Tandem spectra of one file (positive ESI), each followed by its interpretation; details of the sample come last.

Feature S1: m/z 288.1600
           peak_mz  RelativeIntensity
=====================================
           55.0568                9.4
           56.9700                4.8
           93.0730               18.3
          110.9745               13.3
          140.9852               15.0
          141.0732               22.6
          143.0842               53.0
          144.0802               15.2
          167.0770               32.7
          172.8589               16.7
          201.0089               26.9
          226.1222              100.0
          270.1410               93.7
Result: Tentative composition C17H22NO3+. Some main peaks are unassigned, so the spectrum may be mixed. Elutes at 19.7 min.

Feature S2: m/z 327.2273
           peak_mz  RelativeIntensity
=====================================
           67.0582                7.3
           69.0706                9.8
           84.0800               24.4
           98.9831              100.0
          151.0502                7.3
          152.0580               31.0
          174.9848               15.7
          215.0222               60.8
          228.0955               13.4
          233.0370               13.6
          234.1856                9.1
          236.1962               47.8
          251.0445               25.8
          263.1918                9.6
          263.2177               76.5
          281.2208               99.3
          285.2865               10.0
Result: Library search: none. No formula scored well. By mass alone: 84.0800 C5H10N+, 69.0706 C5H9+. Elutes at 19.7 min.

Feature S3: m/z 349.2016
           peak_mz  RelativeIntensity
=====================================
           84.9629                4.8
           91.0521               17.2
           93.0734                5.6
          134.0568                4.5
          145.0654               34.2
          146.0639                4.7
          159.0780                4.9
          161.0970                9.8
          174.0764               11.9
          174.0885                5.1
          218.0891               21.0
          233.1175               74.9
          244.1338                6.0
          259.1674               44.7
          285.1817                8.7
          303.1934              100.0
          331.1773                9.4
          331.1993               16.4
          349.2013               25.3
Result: Ion C20H29O5+, likely [M+H]+ of C20H28O5; structure open. Elutes at 19.9 min.

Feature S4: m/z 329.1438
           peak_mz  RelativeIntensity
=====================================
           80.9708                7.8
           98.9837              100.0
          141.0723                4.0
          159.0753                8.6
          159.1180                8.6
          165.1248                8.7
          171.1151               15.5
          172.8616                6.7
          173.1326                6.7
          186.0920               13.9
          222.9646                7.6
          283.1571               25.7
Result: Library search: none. No formula scored well. By mass alone: 173.1326 C13H17+, 159.1180 C12H15+. Elutes at 19.9 min.

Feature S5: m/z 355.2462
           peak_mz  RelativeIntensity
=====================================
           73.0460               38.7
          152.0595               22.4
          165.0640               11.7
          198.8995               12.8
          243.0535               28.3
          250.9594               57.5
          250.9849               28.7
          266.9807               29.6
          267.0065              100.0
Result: Tentative composition C18H36NaO5+. Another ion of the same compound would help confirm this. Elutes at 19.9 min.

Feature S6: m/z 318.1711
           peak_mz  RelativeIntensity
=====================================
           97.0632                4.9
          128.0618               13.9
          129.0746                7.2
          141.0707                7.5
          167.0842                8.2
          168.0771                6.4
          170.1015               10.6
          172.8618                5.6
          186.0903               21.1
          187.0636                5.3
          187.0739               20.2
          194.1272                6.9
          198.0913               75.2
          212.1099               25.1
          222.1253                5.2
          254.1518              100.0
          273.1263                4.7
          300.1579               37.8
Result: Tentative composition C18H24NO4+. Elutes at 20.0 min.
Peak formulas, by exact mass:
  300.1579 = C18H22NO3+ (H2O lost)
  254.1518 = C14H22O4+•
  198.0913 = C13H12NO+ (C5H12O3 lost)
  186.0903 = C12H12NO+ (C6H12O3 lost)
  141.0707 = C11H9+ (C7H15NO4 lost)
  128.0618 = C10H8+•

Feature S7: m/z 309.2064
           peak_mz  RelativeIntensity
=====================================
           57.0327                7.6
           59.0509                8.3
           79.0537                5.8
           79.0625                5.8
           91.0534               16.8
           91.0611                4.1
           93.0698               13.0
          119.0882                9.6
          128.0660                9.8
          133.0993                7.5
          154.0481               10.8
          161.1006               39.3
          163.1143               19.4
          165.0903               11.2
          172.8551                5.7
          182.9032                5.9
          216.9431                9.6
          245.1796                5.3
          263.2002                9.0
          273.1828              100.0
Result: Ion C18H29O4+, likely [M+H]+ of C18H28O4; structure open. Elutes at 20.0 min.

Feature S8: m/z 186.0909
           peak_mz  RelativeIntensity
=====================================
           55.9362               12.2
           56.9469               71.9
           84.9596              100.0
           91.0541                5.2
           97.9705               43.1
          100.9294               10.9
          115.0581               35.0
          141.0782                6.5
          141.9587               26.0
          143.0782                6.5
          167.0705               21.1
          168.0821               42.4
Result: Tentative composition C12H12NO+. This spectrum alone may not be enough to confirm it. Some main peaks are unassigned, so the spectrum may be mixed. Elutes at 20.0 min.

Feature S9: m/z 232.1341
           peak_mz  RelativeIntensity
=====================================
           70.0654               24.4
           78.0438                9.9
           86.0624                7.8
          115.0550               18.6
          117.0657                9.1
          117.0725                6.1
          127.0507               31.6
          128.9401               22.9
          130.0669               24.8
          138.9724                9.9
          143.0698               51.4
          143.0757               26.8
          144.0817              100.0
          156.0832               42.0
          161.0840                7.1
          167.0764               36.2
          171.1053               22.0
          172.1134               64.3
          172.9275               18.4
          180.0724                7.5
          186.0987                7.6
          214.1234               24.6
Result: Ion C14H18NO2+, likely [M+H]+ of C14H17NO2; structure open. Elutes at 20.0 min.

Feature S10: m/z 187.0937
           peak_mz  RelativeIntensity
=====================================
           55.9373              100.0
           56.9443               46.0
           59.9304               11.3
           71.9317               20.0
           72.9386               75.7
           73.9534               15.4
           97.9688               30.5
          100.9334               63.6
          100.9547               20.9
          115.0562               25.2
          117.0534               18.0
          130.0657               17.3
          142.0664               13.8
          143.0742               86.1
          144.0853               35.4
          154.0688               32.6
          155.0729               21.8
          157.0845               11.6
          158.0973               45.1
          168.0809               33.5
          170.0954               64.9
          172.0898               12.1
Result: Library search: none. No formula scored well. Mass differences fit CH2O to 157.0845. Elutes at 20.1 min.

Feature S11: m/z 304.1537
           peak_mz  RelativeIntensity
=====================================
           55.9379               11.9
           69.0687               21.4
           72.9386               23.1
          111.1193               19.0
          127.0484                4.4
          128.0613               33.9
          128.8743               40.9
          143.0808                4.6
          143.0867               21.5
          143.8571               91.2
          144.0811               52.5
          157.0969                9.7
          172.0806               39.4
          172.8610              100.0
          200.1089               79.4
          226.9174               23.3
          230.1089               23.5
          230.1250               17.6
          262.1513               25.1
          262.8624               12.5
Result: Tentative composition C17H22NO4+. Some main peaks are unassigned, so the spectrum may be mixed. Elutes at 20.1 min.

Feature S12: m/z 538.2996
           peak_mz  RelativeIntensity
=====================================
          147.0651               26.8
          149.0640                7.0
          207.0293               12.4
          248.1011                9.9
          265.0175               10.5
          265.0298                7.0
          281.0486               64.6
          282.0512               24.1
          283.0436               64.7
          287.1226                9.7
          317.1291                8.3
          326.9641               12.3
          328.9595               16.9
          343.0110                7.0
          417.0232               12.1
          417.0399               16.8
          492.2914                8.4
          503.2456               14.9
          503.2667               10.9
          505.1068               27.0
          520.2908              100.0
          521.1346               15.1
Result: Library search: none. No formula scored well. Mass differences fit H2O to 520.2908, H2O + NH3 to 503.2667. Elutes at 20.1 min.

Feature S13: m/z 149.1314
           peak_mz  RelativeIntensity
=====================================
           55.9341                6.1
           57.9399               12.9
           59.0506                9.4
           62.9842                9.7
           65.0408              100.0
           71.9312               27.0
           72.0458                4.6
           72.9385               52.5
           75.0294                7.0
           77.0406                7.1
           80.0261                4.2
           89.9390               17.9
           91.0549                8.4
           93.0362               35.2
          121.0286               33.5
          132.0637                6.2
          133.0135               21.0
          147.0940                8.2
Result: Tentative composition C11H17+. This spectrum alone may not be enough to confirm it. Some main peaks are unassigned, so the spectrum may be mixed. Elutes at 20.3 min.

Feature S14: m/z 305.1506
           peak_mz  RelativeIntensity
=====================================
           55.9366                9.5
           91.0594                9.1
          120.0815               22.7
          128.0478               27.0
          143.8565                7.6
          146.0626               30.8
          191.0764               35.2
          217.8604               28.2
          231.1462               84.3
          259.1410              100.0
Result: Ion C16H21N2O4+, likely [M+H]+ of C16H20N2O4; structure open. Elutes at 20.3 min.

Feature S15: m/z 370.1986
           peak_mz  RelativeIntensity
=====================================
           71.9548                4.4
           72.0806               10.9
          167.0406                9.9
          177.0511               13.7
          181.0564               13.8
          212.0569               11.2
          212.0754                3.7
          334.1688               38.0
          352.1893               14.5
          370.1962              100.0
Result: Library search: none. No formula scored well. Mass differences fit H2O to 352.1893. By mass alone: 72.0806 C4H10N+. Elutes at 20.4 min.

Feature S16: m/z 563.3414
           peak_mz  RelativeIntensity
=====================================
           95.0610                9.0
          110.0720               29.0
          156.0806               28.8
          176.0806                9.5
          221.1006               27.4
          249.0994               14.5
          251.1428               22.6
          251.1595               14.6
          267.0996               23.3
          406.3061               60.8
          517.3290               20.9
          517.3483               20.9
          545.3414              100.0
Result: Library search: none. No formula scored well. By mass alone: 156.0806 C11H10N+, 95.0610 C5H7N2+. Elutes at 20.4 min.

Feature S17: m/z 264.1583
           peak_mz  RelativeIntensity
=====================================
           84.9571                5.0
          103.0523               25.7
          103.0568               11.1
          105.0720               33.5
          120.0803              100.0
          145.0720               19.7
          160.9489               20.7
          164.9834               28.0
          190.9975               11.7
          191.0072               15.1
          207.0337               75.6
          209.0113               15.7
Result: Tentative composition C15H22NO3+. Some main peaks are unassigned, so the spectrum may be mixed. Elutes at 20.4 min.

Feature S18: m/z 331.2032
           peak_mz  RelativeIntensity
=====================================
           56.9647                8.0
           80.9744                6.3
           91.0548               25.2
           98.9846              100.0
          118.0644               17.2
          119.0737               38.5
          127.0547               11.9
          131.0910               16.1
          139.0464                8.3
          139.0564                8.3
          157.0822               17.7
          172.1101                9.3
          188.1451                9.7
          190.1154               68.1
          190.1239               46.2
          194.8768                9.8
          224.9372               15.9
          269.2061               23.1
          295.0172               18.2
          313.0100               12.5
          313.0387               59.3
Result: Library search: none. No formula scored well. By mass alone: 127.0547 C10H7+, 91.0548 C7H7+. Elutes at 20.4 min.

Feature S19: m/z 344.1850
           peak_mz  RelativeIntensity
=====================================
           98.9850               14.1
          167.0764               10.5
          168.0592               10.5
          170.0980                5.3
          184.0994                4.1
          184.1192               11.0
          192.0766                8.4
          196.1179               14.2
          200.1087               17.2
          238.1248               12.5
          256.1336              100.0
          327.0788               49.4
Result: Tentative composition C20H26NO4+. Elutes at 20.5 min.

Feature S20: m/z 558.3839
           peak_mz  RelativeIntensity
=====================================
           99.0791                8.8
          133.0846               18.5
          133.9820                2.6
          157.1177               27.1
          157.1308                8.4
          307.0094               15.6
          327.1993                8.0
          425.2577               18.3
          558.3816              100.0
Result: Tentative composition C26H56NO11+. A better scan would help confirm this. Elutes at 20.5 min.

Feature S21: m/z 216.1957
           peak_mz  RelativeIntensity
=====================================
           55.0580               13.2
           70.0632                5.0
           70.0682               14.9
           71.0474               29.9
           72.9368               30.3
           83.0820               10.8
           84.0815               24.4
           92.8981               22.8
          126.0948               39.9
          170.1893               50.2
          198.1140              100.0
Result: The ion is C12H26NO2+. Some main peaks are unassigned, so the spectrum may be mixed. Elutes at 20.5 min.

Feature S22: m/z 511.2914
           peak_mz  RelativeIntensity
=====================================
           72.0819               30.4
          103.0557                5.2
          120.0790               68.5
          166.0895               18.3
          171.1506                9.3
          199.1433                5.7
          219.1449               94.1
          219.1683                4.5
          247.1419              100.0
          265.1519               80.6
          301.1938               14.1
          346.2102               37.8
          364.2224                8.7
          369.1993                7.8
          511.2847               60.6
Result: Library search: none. No formula scored well. By mass alone: 171.1506 C9H19N2O+, 72.0819 C4H10N+. Elutes at 20.5 min.

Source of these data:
Source given for the study: vinegar
Mass spectrometer: Agilent 5977B,  TripleTOF5600
Material: commercial vinegar
Title: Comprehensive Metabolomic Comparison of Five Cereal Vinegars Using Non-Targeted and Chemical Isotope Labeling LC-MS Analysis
